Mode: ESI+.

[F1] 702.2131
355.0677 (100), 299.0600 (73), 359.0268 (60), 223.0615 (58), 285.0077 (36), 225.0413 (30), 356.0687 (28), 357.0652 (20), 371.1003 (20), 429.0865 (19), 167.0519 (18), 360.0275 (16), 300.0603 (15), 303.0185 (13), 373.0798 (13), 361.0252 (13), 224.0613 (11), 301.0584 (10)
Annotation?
Reads as siloxane background ion. RT 521 s.

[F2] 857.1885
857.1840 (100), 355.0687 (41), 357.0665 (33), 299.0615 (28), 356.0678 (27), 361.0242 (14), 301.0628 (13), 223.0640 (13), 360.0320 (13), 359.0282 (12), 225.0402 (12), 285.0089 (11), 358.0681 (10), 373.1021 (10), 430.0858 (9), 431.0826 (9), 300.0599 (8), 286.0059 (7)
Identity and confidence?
Reads as siloxane background ion. RT 528 s.

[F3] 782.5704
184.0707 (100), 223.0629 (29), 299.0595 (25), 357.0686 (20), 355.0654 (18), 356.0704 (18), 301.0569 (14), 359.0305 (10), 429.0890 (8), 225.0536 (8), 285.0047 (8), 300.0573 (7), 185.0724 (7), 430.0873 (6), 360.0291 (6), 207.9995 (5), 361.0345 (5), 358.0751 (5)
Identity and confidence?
Ion formula probably C44H81NO8P+. RT 501 s.

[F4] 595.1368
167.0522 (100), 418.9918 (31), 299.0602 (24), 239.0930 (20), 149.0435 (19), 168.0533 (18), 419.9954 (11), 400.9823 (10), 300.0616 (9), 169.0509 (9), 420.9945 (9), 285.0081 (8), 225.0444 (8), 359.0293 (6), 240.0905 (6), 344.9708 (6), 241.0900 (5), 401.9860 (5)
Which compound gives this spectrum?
Reads as siloxane background ion. RT 519 s.

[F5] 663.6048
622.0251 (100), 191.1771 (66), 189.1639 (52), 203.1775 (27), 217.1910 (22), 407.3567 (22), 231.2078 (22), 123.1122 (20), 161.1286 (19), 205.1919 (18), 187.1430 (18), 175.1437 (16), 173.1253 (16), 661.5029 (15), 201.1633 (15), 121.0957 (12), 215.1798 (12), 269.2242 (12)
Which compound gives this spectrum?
The ion is C46H79O2+. This scan alone may not settle the call. Some main peaks are unassigned, so the spectrum may be mixed. RT 478 s.

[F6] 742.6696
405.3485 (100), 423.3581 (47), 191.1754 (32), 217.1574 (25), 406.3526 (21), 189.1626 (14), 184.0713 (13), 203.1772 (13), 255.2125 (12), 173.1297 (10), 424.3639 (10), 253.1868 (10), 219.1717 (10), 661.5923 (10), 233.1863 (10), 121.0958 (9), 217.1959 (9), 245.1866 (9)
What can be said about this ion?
The ion is C48H88NO4+. This scan alone may not settle the call. RT 524 s.

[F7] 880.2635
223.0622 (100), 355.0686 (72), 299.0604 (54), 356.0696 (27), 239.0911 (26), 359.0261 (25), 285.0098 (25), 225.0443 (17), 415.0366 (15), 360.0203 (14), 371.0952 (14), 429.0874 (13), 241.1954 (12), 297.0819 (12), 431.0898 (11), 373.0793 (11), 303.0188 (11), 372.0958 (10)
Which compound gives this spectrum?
Reads as siloxane background ion. This scan alone may not settle the call. RT 526 s.

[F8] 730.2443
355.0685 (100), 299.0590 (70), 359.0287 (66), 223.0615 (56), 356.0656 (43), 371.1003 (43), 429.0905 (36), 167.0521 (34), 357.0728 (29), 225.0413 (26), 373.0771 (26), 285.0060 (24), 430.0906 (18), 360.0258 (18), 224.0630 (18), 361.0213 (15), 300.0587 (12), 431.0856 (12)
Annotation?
Reads as siloxane background ion. RT 518 s.

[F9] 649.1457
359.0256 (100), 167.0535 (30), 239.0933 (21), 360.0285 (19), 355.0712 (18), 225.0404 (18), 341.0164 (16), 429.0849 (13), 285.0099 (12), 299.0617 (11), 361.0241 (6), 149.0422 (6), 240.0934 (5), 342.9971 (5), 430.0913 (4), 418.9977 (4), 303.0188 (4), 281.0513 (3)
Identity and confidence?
Reads as siloxane background ion. RT 519 s.

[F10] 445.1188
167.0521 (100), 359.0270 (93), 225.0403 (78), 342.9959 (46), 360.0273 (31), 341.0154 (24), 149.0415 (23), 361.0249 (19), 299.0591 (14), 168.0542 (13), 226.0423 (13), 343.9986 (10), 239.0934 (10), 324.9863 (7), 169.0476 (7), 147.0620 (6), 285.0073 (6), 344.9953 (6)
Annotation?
Reads as siloxane background ion. RT 520 s.

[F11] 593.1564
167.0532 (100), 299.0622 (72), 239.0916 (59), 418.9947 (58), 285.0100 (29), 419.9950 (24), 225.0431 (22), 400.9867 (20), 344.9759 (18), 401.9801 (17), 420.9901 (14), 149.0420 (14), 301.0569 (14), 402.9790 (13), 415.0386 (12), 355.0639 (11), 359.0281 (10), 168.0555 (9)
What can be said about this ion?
Reads as siloxane background ion. RT 524 s.

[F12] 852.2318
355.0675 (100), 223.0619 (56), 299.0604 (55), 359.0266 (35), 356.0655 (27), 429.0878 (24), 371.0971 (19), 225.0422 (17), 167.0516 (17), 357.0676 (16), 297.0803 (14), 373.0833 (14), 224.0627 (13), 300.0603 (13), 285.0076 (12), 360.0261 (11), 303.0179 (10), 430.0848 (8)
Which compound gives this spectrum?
Reads as siloxane background ion. RT 527 s.

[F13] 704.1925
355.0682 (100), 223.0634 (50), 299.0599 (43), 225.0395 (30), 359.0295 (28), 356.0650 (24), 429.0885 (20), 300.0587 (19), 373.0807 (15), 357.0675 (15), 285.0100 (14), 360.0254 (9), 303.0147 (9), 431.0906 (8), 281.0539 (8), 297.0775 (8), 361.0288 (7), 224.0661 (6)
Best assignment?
Reads as siloxane background ion. RT 478 s.

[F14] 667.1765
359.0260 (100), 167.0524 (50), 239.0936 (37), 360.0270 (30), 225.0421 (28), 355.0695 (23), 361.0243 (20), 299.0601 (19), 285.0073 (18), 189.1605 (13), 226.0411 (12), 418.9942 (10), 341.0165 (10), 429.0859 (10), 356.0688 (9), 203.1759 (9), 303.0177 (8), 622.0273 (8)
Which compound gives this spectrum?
Reads as siloxane background ion. RT 521 s.

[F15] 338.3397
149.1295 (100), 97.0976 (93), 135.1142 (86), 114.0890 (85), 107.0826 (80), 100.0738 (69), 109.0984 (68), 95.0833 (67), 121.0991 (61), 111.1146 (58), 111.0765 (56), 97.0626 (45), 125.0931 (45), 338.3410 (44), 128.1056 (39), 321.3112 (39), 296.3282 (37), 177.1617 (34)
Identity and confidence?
Ion formula probably C22H44NO+. This scan alone may not settle the call. Some main peaks are unassigned, so the spectrum may be mixed. RT 506 s.

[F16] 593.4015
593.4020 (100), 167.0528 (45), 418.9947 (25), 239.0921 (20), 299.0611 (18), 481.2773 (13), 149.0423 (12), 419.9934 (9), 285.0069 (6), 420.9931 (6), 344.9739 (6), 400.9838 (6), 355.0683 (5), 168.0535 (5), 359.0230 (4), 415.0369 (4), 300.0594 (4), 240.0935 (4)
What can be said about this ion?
Reads as siloxane background ion. RT 517 s.

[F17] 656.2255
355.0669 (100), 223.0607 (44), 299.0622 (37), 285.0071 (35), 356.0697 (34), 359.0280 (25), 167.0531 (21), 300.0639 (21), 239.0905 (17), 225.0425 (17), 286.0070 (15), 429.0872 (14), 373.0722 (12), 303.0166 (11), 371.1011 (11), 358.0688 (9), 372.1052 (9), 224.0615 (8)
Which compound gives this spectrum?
Reads as siloxane background ion. RT 492 s.

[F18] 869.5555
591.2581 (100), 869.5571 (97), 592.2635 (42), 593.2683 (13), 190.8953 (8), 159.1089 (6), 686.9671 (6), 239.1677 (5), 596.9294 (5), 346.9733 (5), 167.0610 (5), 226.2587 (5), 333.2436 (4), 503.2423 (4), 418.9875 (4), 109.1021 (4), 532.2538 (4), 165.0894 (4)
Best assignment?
Ion formula probably C55H73N4O5+. This scan alone may not settle the call. RT 513 s.
Candidates for C55H72N4O5 [M+H]+, with the chance of each: C=Cc1c(C)c2cc3nc(c4c5[nH]c(cc6nc(cc1[nH]2)C(C)=C6CC)c(C)c5C(=O)C4C(=O)OC)C(CCC(=O)OCC=C(C)CCCC(C)CCCC(C)CCCC(C)C)=C3C 12%; C=CC1=C(C)c2cc3[nH]c(cc4nc(c5c6[nH]c(cc1n2)c(C)c6C(=O)C5C(=O)OC)C(CCC(=O)OCC=C(C)CCCC(C)CCCC(C)CCCC(C)C)C4C)c(C)c3C=C 7%; C=CC1=C(C)c2cc3[nH]c(c4c5[nH]c(cc6nc(cc1n2)C(C)=C6C=C)c(C)c5C(O)=C4C(=O)OC)C(CCC(=O)OCC=C(C)CCCC(C)CCCC(C)CCCC(C)C)C3C 7%; C=CC1=C(C)c2cc3[nH]c(c(CCC(=O)OCC=C(C)CCCC(C)CCCC(C)CCCC(C)C)c3C)c3c4nc(cc5[nH]c(cc1n2)c(C)c5CC)C(C)=C4C(=O)C3C(=O)OC 3%; C=CC1=C(C)c2cc3[nH]c(cc4nc(c5c6[nH]c(cc1n2)c(C)c6C(O)=C5C(=O)OC)C(CCC(=O)OCC=C(C)CCCC(C)CCCC(C)CCCC(C)C)C4C)c(C)c3C=C 3%; none of these 68%

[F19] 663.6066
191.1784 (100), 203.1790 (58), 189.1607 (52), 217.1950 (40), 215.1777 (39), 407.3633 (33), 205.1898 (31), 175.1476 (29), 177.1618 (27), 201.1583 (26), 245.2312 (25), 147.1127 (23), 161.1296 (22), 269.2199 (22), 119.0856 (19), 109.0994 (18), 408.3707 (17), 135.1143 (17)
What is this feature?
Ion formula probably C46H79O2+. This scan alone may not settle the call. Some main peaks are unassigned, so the spectrum may be mixed. RT 504 s.

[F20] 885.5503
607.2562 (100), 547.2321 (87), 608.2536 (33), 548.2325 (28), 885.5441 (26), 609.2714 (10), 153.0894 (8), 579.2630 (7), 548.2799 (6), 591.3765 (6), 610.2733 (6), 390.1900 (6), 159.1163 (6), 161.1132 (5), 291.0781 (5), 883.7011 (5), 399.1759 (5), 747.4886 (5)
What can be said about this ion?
Main product ions: 609.2714 C35H37N4O6+, 607.2562 C35H35N4O6+, 547.2321 C33H31N4O4+. Ion C55H73N4O6+, likely [M+H]+ of C55H72N4O6; structure open. Class: Tetrapyrroles and derivatives. RT 483 s.
Candidates for C55H72N4O6 [M+H]+, with the chance of each: C=CC1=C(C)C2=NC1=CC1=NC(=C(CC)C1=CO)C=c1[nH]c3c(c1C)C(=O)C(C(=O)OC)C=3C1=NC(=C2)C(C)C1CCC(=O)OCC=C(C)CCCC(C)CCCC(C)CCCC(C)C 30%; C=CC1=C(C)C2=NC1=CC1=NC(=CC3=NC4=C(C5=NC(=C2)C(C)C5CCC(=O)OCC=C(C)CCCC(C)CCCC(C)CCCC(C)C)C(O)(C(=O)OC)C(=O)C4=C3C)C(CC)=C1C 7%; C=CC1=C2C=C3N=C(C=c4[nH]c5c(c4C)C(=O)C(C(=O)OC)C=5C4=NC(=CC(=N2)C1=CO)C(C)C4CCC(=O)OCC=C(C)CCCC(C)CCCC(C)CCCC(C)C)C(CC)=C3C 4%; none of these 59%

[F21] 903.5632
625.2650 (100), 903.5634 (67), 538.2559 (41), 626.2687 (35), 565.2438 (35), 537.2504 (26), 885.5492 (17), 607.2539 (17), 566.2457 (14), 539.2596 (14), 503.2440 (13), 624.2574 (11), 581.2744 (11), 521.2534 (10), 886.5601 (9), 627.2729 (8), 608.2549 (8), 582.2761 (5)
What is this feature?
Ion formula probably C55H75N4O7+. This scan alone may not settle the call. RT 495 s.

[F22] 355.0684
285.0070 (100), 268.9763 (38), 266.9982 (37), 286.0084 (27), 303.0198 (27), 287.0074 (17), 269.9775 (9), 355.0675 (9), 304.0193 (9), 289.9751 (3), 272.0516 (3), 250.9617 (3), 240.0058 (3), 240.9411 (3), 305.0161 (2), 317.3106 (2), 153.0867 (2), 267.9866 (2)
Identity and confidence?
Reads as siloxane background ion. RT 506 s.

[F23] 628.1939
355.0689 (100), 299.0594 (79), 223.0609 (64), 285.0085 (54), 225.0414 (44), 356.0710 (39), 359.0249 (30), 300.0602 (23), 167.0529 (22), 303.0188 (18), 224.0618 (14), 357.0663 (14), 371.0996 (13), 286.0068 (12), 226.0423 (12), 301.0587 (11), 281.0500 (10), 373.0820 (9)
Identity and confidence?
Reads as siloxane background ion. RT 495 s.

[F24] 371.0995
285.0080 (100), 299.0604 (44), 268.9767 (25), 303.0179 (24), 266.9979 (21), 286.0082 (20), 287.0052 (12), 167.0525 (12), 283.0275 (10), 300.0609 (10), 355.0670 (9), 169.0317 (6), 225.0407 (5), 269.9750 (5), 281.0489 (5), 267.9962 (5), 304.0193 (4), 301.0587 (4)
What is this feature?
Reads as siloxane background ion. RT 493 s.

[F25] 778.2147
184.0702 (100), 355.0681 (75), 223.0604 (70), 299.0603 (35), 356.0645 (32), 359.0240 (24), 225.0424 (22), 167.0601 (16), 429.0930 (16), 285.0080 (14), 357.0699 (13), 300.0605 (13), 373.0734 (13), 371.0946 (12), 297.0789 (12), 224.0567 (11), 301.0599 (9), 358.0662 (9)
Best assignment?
Reads as siloxane background ion. RT 503 s.

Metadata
Instrument: maXis
Sample metadata: run type: blank; method: C18 reversed phase LC, maXis Q-TOF, ESI positive
Project: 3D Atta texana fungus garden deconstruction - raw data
